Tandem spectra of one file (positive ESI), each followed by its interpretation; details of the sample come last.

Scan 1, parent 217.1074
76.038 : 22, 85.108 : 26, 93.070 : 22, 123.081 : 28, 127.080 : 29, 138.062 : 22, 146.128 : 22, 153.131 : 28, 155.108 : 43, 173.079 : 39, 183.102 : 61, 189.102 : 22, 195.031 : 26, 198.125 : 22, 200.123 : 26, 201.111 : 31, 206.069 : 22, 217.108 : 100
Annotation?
Ion formula probably C10H17O5+. Much of the strong signal is not assigned to this ion. Elutes at 130 s.

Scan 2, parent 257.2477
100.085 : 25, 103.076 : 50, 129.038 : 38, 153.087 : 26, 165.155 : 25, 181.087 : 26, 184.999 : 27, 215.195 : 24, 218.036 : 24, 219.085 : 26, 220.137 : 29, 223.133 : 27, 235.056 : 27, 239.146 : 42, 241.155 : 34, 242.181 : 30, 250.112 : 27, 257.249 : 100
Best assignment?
Ion formula probably C16H33O2+. Much of the strong signal is not assigned to this ion. Elutes at 130 s.

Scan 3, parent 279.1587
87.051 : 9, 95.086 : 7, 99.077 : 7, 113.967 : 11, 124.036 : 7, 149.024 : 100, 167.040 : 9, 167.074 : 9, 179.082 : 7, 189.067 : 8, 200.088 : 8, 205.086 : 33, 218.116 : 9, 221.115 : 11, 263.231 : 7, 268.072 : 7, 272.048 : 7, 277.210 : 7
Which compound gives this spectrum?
[M+H]+ of C16H22O4; a weak lead is Dibutyl phthalate, CCCCOC(=O)c1ccccc1C(=O)OCCCC or something close to it. Likely class: Benzene and substituted derivatives. Estimated probability 0.65. Elutes at 131 s.
Ranked candidates for C16H22O4 [M+H]+: Dibutyl phthalate, CCCCOC(=O)c1ccccc1C(=O)OCCCC (0.24) | Butyl isobutyl phthalate, CCCCOC(=O)c1ccccc1C(=O)OCC(C)C (0.09) | not listed (0.67)
Annotated peaks: m/z 95.086 C7H11+ | m/z 149.024 C8H5O3+ | m/z 205.086 C12H13O3+ loss of C4H10O

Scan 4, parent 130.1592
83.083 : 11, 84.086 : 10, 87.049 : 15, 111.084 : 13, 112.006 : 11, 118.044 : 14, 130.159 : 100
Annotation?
Ion formula probably C8H20N+. Elutes at 131 s.

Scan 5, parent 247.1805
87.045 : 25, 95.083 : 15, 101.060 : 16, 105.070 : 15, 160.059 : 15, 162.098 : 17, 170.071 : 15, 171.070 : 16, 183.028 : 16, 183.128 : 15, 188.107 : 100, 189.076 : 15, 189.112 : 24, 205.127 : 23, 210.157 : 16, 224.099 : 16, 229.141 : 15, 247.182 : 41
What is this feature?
Mass differences fit C3H9N to 188.107. Low-mass fragments fit 105.070 C8H9+. Elutes at 132 s.

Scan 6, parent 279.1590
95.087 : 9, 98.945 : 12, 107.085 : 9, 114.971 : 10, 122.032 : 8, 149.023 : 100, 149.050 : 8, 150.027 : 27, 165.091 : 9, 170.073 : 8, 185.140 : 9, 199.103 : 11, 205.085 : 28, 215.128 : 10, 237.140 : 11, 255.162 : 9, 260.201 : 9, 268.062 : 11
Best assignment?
[M+H]+ of C16H22O4; a weak lead is Dibutyl phthalate, CCCCOC(=O)c1ccccc1C(=O)OCCCC or something close to it. Likely class: Benzene and substituted derivatives. Estimated probability 0.52. Elutes at 132 s.
Ranked candidates for C16H22O4 [M+H]+: Dibutyl phthalate, CCCCOC(=O)c1ccccc1C(=O)OCCCC (0.24) | Butyl isobutyl phthalate, CCCCOC(=O)c1ccccc1C(=O)OCC(C)C (0.04) | not listed (0.72)
Annotated peaks: m/z 107.085 C8H11+ | m/z 149.023 C8H5O3+ | m/z 165.091 C10H13O2+ | m/z 205.085 C12H13O3+ loss of C4H10O | m/z 215.128 C11H19O4+ loss of C5H4

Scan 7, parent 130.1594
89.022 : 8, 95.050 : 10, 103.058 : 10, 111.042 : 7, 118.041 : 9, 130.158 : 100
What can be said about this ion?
Ion formula probably C8H20N+. Elutes at 132 s.

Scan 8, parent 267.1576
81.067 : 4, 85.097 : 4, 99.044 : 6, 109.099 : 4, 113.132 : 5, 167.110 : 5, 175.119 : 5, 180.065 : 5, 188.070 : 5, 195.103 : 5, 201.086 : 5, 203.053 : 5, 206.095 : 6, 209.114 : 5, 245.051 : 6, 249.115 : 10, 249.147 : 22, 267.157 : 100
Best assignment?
Ion formula probably C15H23O4+. This scan alone may not settle the call. Elutes at 133 s.

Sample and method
Listed for the study as a whole: Homo sapiens, environmental samples
Mass spectrometer: maXis
Preparation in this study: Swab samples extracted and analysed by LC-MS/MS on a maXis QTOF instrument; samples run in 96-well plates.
Material: house wall surface
Title: Amazon skin and environmental samples
